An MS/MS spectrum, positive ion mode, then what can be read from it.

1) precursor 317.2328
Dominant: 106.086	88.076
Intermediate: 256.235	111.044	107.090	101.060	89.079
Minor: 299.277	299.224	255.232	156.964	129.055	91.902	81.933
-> By mass alone: 129.055 C6H9O3+, 111.044 C6H7O2+, 106.086 C4H12NO2+, 101.060 C5H9O2+, 88.076 C4H10NO+. RT 5.9 min.

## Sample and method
Study organism: Homo sapiens
Acquired on: Q Exactive
This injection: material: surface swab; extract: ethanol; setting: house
Data set: Homechem LCMS data
